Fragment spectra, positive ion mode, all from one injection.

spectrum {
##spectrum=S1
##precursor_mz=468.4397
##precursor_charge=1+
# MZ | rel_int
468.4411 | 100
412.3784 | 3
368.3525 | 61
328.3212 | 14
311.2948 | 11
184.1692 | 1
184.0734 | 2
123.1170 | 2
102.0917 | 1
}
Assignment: [M+H]+ of C29H57NO3; probably CCCCCCCCCCCCCCCCCC(=O)OCCN1C(C)(C)CC(O)CC1(C)C or a near isomer. Likely class: Fatty Acyls. RT = 52.3 min.
Structure candidates for C29H57NO3 [M+H]+, most likely first: CCCCCCCCCCCCCCCCCC(=O)OCCN1C(C)(C)CC(O)CC1(C)C: 0.74; something else: 0.26
Fragment ions: m/z 468.4411 C29H58NO3+ (precursor); m/z 412.3784 C25H50NO3+ (loss of C4H8); m/z 368.3525 C23H46NO2+; m/z 328.3212 C20H42NO2+; m/z 311.2948 C20H39O2+

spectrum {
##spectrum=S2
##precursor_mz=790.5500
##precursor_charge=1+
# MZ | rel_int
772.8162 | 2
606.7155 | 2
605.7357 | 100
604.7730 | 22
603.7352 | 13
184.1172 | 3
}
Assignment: Composition C42H79NO10P+; not identified further. The selected precursor is its M+2 isotope peak. RT = 52.3 min

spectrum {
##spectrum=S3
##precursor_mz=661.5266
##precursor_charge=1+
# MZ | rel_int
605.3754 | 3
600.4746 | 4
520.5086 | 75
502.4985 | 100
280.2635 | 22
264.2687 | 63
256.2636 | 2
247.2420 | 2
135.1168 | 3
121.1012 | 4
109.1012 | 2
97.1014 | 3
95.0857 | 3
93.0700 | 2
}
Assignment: Likely the lipid PE-Cer 34:1;O2 (C36H73N2O6P, [M+H]+). RT = 52.5 min.
Fragment ions: m/z 520.5086 C34H66NO2+; m/z 502.4985 C34H64NO+; m/z 280.2635 C18H34NO+; m/z 264.2687 C18H34N+

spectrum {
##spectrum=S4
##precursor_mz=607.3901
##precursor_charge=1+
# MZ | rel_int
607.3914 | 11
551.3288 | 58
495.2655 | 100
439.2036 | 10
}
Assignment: Ion C38H56O4P+, likely [M+H]+ of C38H55O4P; structure open. RT = 52.5 min.
Structure candidates for C38H55O4P [M+H]+, most likely first: CC(C)(C)c1ccc(OP(=O)(Oc2ccc(C(C)(C)C)cc2C(C)(C)C)Oc2ccc(C(C)(C)C)cc2C(C)(C)C)cc1 (in silico): 0.16; (2-tert-butylphenyl) bis(2,4-ditert-butylphenyl) phosphate, CC(C)(C)c1ccc(OP(=O)(Oc2ccccc2C(C)(C)C)Oc2ccc(C(C)(C)C)cc2C(C)(C)C)c(C(C)(C)C)c1: 0.04; something else: 0.80
Fragment ions: m/z 607.3914 C38H56O4P+ (precursor); m/z 551.3288 C34H48O4P+ (loss of C4H8); m/z 495.2655 C30H40O4P+; m/z 439.2036 C26H32O4P+

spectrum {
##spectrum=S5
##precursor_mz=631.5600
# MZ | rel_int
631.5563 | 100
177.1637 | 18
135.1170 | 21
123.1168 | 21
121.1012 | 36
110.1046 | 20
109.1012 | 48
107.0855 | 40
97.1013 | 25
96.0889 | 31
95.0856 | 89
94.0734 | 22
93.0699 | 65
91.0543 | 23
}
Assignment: Fragments with one fitting formula: 135.1170 C10H15+, 123.1168 C9H15+, 121.1012 C9H13+, 109.1012 C8H13+, 107.0855 C8H11+, 97.1013 C7H13+, 95.0856 C7H11+, 93.0699 C7H9+, 91.0543 C7H7+. Possible markers: 91.0543 (benzyl or tropylium). Tentative formulas, best first: C36H75N2O6+ 0.25. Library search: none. RT = 52.9 min

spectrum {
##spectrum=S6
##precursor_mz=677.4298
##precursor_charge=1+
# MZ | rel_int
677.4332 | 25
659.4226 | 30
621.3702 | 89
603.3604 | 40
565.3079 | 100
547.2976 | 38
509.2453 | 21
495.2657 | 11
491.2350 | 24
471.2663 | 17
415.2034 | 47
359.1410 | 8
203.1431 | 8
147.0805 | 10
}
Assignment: Ion formula probably C42H62O5P+. RT = 53.0 min.
Fragment ions: m/z 677.4332 C42H62O5P+ (precursor); m/z 659.4226 C42H60O4P+ (loss of H2O); m/z 621.3702 C38H54O5P+ (loss of C4H8); m/z 603.3604 C38H52O4P+ (loss of C4H10O); m/z 565.3079 C34H46O5P+; m/z 547.2976 C34H44O4P+; m/z 509.2453 C30H38O5P+; m/z 495.2657 C30H40O4P+; m/z 491.2350 C30H36O4P+; m/z 471.2663 C28H40O4P+; m/z 415.2034 C24H32O4P+; m/z 203.1431 C14H19O+; m/z 147.0805 C10H11O+

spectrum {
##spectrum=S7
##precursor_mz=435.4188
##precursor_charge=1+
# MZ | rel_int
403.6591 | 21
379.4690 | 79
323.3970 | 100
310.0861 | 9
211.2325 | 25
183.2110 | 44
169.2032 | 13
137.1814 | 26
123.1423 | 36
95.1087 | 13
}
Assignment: Composition C29H55O2+; not identified further. A better scan would help confirm this. Much of the strong signal is not assigned to this ion. RT = 53.0 min

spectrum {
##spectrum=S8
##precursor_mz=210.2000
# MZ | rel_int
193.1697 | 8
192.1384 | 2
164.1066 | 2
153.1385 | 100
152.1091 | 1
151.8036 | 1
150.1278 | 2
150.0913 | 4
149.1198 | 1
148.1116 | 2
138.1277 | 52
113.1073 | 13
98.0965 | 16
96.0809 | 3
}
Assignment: No formula scored well. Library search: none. RT = 53.1 min

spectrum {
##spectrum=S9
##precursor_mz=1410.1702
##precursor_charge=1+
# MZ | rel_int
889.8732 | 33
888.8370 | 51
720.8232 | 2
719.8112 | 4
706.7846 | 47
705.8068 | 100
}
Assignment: Ion formula probably C78H163N4O12P2+. This ion alone may not settle the call. Much of the strong signal is not assigned to this ion. RT = 53.2 min

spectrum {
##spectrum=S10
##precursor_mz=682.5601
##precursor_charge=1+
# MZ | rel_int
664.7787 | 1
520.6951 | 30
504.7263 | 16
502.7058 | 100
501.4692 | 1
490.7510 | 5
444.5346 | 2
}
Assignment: Composition C40H76NO7+; not identified further. A better scan would help confirm this. Much of the strong signal is not assigned to this ion. RT = 53.3 min

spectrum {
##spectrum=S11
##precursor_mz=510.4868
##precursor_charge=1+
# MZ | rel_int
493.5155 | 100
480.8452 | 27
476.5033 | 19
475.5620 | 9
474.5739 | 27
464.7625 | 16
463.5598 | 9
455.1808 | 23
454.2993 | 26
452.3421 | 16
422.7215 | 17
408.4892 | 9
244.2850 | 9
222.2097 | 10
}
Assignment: Ion formula probably C32H64NO3+. A better scan would help confirm this. RT = 53.4 min

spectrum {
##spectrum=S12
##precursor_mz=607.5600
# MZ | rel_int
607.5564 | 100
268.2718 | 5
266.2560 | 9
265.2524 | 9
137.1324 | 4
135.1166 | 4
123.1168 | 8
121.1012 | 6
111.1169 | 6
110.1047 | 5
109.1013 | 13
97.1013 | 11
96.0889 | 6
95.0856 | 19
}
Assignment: Fragments with one fitting formula: 137.1324 C10H17+, 135.1166 C10H15+, 123.1168 C9H15+, 121.1012 C9H13+, 111.1169 C8H15+, 109.1013 C8H13+, 97.1013 C7H13+, 95.0856 C7H11+. No formula scored well. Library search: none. RT = 53.8 min

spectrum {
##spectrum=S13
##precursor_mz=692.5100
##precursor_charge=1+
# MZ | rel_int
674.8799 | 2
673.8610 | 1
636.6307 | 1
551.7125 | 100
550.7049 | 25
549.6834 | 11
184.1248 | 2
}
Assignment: Reads as inorganic or metal-containing ion. RT = 53.8 min

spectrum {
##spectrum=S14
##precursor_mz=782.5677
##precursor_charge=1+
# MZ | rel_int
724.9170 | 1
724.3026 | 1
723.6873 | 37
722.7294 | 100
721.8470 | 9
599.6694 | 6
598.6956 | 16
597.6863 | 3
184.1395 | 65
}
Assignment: Ion formula probably C44H81NO8P+. Much of the strong signal is not assigned to this ion. RT = 53.9 min

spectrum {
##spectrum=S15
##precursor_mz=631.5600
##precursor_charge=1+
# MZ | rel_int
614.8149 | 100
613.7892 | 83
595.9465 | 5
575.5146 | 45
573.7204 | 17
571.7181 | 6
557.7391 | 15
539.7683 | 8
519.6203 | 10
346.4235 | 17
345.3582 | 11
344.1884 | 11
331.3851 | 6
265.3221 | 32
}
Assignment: Reads as inorganic or metal-containing ion. RT = 53.9 min

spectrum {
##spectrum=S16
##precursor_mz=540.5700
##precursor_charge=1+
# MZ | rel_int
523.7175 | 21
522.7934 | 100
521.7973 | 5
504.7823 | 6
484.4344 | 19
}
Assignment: Composition C35H74NO2+; not identified further. A better scan would help confirm this. RT = 54.0 min

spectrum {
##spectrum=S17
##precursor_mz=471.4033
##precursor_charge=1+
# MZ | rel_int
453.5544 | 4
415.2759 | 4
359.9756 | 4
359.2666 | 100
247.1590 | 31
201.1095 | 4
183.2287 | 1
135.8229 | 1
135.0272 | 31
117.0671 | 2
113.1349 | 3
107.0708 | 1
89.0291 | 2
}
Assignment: Composition C28H55O5+; not identified further. A better scan would help confirm this. Much of the strong signal is not assigned to this ion. RT = 54.1 min

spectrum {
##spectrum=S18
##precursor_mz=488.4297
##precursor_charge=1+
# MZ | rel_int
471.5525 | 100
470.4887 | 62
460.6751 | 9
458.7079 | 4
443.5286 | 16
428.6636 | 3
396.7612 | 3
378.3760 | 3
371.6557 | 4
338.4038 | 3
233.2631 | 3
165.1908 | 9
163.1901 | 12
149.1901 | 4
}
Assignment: Ion formula probably C28H58NO5+. This ion alone may not settle the call. Much of the strong signal is not assigned to this ion. RT = 54.1 min

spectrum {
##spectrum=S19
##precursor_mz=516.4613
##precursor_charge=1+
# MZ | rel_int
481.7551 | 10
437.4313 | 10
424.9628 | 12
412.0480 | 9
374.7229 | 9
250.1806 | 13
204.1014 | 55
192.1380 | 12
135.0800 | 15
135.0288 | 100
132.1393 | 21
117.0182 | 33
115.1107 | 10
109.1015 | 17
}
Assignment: Ion formula probably C30H62NO5+. RT = 54.2 min.
Fragment ions: m/z 250.1806 C15H24NO2+; m/z 192.1380 C12H18NO+; m/z 135.0800 C9H11O+; m/z 135.0288 C4H7O5+; m/z 117.0182 C4H5O4+; m/z 109.1015 C8H13+

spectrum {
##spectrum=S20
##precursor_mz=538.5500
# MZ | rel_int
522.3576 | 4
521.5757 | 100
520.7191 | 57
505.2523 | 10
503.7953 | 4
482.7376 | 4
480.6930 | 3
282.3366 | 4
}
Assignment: Reads as inorganic or metal-containing ion. RT = 54.2 min

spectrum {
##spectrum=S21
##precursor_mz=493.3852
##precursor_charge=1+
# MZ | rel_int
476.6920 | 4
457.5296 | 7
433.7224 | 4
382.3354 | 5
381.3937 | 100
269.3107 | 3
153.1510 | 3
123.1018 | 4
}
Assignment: Composition C28H54NaO5+; not identified further. A better scan would help confirm this. RT = 54.2 min

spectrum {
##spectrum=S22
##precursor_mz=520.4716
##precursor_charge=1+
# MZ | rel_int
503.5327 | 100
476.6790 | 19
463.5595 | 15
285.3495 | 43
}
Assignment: Composition C33H62NO3+; not identified further. A better scan would help confirm this. RT = 54.4 min

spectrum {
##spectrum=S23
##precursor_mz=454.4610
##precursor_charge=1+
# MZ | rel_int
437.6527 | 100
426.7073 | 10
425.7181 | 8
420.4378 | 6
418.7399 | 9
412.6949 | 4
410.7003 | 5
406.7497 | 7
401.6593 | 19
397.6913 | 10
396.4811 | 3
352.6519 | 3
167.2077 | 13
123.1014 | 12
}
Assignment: Composition C29H60NO2+; not identified further. A better scan would help confirm this. RT = 54.5 min

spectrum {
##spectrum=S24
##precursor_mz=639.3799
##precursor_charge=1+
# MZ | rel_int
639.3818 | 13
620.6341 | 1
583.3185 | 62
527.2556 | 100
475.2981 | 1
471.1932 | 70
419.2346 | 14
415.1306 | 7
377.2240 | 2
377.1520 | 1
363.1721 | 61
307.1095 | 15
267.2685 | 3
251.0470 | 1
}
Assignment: Losses from the precursor: C4H8 to 583.3185. Tentative formulas, best first: C38H56O6P+ 0.21. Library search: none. RT = 54.7 min

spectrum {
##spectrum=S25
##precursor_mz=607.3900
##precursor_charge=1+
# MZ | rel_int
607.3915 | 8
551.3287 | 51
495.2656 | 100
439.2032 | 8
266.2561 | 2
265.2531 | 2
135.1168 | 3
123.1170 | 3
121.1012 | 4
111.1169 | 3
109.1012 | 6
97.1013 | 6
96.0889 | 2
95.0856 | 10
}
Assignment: Ion C38H56O4P+, likely [M+H]+ of C38H55O4P; structure open. RT = 54.7 min.
Structure candidates for C38H55O4P [M+H]+, most likely first: CC(C)(C)c1ccc(OP(=O)(Oc2ccc(C(C)(C)C)cc2C(C)(C)C)Oc2ccc(C(C)(C)C)cc2C(C)(C)C)cc1 (in silico): 0.15; (2-tert-butylphenyl) bis(2,4-ditert-butylphenyl) phosphate, CC(C)(C)c1ccc(OP(=O)(Oc2ccccc2C(C)(C)C)Oc2ccc(C(C)(C)C)cc2C(C)(C)C)c(C(C)(C)C)c1: 0.06; something else: 0.79
Fragment ions: m/z 607.3915 C38H56O4P+ (precursor); m/z 551.3287 C34H48O4P+ (loss of C4H8); m/z 495.2656 C30H40O4P+; m/z 439.2032 C26H32O4P+; m/z 109.1012 C8H13+; m/z 97.1013 C7H13+; m/z 95.0856 C7H11+

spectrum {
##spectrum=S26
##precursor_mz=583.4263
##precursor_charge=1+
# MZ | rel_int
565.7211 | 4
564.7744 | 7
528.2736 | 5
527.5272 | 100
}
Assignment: Ion formula probably C37H60O3P+. A better scan would help confirm this. Much of the strong signal is not assigned to this ion. RT = 54.8 min

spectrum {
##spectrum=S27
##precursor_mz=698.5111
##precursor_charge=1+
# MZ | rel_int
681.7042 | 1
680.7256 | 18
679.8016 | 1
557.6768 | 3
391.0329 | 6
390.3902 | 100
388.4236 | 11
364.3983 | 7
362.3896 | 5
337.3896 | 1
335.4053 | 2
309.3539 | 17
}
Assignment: Composition C39H73NO7P+; not identified further. A better scan would help confirm this. RT = 54.8 min

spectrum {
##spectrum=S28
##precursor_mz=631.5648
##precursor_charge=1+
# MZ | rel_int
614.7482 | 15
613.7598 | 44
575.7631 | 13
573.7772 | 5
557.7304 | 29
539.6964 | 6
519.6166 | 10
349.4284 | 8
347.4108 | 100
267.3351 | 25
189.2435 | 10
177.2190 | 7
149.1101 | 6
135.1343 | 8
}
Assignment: Composition C41H75O4+; not identified further. A better scan would help confirm this. RT = 54.9 min

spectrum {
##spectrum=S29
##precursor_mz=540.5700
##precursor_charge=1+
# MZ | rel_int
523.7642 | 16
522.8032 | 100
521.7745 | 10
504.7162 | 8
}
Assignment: Ion formula probably C35H74NO2+. RT = 55.0 min

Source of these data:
Organism or sample type: Homo sapiens
MS platform: LTQ Orbitrap Velos
Time: 12 h
Treatment: icMERS-CoV infection
Method: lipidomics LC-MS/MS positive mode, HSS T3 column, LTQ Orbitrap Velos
Material: primary human airway epithelial cells
Dataset: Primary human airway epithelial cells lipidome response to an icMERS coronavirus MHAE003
